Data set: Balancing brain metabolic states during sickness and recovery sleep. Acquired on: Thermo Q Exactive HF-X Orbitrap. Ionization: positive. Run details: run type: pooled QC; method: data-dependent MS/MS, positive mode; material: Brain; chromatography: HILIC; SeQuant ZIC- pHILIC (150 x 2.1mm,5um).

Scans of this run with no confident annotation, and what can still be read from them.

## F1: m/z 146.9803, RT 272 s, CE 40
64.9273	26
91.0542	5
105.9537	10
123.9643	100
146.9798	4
Probably not a sample metabolite as such: magnesium adduct ion, MgC2H4N2O2Cl+.

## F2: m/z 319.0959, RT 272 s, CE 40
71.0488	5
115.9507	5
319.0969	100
Best ion formula, uncertain: C10H22O9P+. The selected precursor is its M+2 isotope peak.

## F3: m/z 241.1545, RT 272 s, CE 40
58.0653	89	C3H8N+
81.0698	23	C6H9+
84.0806	11	C5H10N+
95.0856	4	C7H11+
123.1166	26	C9H15+
125.1073	18	C7H13N2+
140.1433	6	C9H18N+
171.1126	23	C8H15N2O2+ (C4H6O lost)
241.1549	100	C12H21N2O3+ precursor
Likely formula C12H20N2O3 ([M+H]+, ion C12H21N2O3+). The spectrum may be mixed.
Chance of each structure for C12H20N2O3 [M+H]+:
  CC1(C)CC(OC(=O)CN=C=O)CC(C)(C)N1 (in silico) 12%
  other 88%

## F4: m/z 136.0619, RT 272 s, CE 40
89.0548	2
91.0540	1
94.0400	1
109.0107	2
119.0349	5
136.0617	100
Mass differences fit NH3 to 119.0349. Low-mass fragments fit 119.0349 C5H3N4+, 94.0400 C4H4N3+, 91.0540 C7H7+.

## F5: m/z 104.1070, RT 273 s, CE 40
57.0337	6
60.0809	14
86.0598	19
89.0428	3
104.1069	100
Composition C5H14NO+; not identified further. Possibly formed in the source. The spectrum may be mixed.

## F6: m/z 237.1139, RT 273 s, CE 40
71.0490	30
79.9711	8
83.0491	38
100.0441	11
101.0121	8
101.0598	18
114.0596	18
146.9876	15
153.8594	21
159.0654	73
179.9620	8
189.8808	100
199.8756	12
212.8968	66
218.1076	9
Low-mass fragments fit 101.0598 C5H9O2+, 83.0491 C5H7O+, 71.0490 C4H7O+.

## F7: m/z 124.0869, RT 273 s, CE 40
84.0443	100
Best ion formula, uncertain: C6H10N3+. Much of the strong signal is not assigned to this ion.

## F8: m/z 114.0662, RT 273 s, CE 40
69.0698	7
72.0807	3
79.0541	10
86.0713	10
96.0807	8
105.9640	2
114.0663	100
Composition C4H8N3O+; not identified further. This scan alone may not settle the call.

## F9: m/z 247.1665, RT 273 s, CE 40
124.0869	100	C6H10N3+
148.0866	4	C8H10N3+ (C4H9N3 lost)
247.1669	5	C12H19N6+ precursor
Best ion formula, uncertain: C12H19N6+.

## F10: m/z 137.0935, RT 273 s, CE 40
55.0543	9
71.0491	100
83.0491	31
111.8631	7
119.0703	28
Low-mass fragments fit 71.0491 C4H7O+, 55.0543 C4H7+. The spectrum may be mixed.

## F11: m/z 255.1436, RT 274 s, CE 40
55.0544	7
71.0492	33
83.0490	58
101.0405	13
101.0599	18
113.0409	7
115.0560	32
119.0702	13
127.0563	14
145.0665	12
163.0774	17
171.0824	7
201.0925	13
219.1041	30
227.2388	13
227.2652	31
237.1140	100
Likely formula C10H22O7 ([M+H]+, ion C10H23O7+). Much of the strong signal is not assigned to this ion.

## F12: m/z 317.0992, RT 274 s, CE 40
71.0490	14	C4H7O+
83.0490	16	C5H7O+
98.9841	51	H4O4P+
101.0599	6	C5H9O2+
151.0152	5	C4H8O4P+
199.0364	100	C5H12O6P+
199.0574	4
317.0992	19	C10H22O9P+ precursor
Likely formula C10H21O9P ([M+H]+, ion C10H22O9P+).
Chance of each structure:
  O=P(O)(OCC(CO)(CO)CO)OCC1(CO)COC1 as [M+H]+ (in silico) 5%
  O=P1(OCC(CO)(CO)CO)OCC(CO)(CO)CO1 as [M+H]+ (in silico) 4%
  O=P(O)(OCC(CO)(CO)CO)OCC(CO)(CO)CO as [M+H-H2O]+ 4%
  other 87%

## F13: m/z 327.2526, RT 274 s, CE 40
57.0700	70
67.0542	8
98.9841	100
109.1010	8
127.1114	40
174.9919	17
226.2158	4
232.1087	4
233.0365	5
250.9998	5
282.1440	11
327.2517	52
Composition C19H35O4+; not identified further. Possibly formed in the source. The spectrum may be mixed.

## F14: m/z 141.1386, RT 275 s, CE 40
57.9819	9
70.0652	100	C4H8N+ (C4H9N lost)
72.0808	51	C4H10N+ (C4H7N lost)
95.0604	35
95.0855	41	C7H11+ (CH6N2 lost)
96.0805	34	C6H10N+ (C2H7N lost)
97.0760	22	C5H9N2+ (C3H8 lost)
98.0963	68	C6H12N+ (C2H5N lost)
117.9695	41
123.0799	14
124.1118	37	C8H14N+ (NH3 lost)
139.1233	11
141.1392	60	C8H17N2+ precursor
Likely formula C8H16N2 ([M+H]+, ion C8H17N2+). The spectrum may be mixed.

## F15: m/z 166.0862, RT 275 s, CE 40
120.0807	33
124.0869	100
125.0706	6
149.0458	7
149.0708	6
Mass differences fit CH2O2 to 120.0807. Low-mass fragments fit 125.0706 C6H9N2O+, 124.0869 C6H10N3+, 120.0807 C8H10N+. The spectrum may be mixed.

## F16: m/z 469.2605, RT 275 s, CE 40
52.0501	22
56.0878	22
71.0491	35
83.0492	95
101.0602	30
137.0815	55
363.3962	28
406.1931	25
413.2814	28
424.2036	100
Mass differences fit C2H7N to 424.2036. Low-mass fragments fit 101.0602 C5H9O2+, 83.0492 C5H7O+, 71.0491 C4H7O+.

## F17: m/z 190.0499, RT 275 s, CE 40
98.0599	14
116.0705	25
121.0283	12	C7H5O2+ (C3H3NO lost)
149.0232	100	C8H5O3+ (C2H3N lost)
Best ion formula, uncertain: C10H8NO3+. The spectrum may be mixed.

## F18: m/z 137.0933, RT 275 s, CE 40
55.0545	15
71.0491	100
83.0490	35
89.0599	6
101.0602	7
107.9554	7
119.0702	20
Low-mass fragments fit 89.0599 C4H9O2+, 71.0491 C4H7O+, 55.0545 C4H7+. The spectrum may be mixed.

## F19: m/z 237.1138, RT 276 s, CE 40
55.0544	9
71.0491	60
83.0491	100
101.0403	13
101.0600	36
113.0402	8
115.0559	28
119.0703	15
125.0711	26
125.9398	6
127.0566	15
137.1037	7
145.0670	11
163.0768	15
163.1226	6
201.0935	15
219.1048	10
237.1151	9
Mass differences fit 2 H2O to 201.0935. Low-mass fragments fit 163.1226 C10H15N2+, 119.0703 C5H11O3+, 101.0600 C5H9O2+, 83.0491 C5H7O+, 71.0491 C4H7O+, 55.0544 C4H7+.
